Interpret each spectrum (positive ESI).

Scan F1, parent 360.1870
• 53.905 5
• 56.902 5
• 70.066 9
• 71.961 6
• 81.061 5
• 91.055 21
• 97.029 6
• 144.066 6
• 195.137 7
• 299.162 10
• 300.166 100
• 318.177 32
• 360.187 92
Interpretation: Best ion formula, uncertain: C19H28NaO5+. The selected precursor is its M+1 isotope peak. Observed at 13.8 min.

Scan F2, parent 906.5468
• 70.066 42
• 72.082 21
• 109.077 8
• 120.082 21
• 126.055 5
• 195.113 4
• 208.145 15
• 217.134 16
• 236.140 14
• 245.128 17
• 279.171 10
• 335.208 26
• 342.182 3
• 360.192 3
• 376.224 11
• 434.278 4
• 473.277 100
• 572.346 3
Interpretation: By mass alone: 120.082 C8H10N+, 109.077 C6H9N2+. Often a marker: 120.082 (phenylalanine immonium); isomers are possible. No formula scored well. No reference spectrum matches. Observed at 13.8 min.

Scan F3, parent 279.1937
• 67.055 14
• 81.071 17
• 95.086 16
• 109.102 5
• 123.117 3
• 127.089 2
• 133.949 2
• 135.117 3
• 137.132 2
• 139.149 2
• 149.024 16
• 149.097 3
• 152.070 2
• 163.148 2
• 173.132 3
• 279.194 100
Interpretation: Best ion formula, uncertain: C15H28NaO3+. Observed at 15.6 min.
Peaks:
- 67.055 C5H7+
- 81.071 C6H9+ loss of C9H19NaO3
- 95.086 C7H11+ loss of C8H17NaO3
- 109.102 C8H13+ loss of C7H15NaO3
- 123.117 C9H15+ loss of C6H13NaO3
- 135.117 C10H15+ loss of C5H13NaO3
- 137.132 C10H17+ loss of C5H11NaO3
- 139.149 C10H19+ loss of C5H9NaO3
- 149.097 C10H13O+ loss of C5H15NaO2
- 163.148 C12H19+ loss of C3H9NaO3
- 173.132 C13H17+ loss of C2H11NaO3
- 279.194 C15H28NaO3+ precursor

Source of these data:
Source: Pseudomonas frederiksbergensis
MS platform: Q Exactive
Study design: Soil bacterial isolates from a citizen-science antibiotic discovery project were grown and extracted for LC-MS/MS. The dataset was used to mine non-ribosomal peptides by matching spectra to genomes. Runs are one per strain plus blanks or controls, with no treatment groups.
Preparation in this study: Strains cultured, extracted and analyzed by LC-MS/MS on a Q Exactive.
Strain: OS210
Dataset: Tiny Earth JGI strains Batch 1
MassIVE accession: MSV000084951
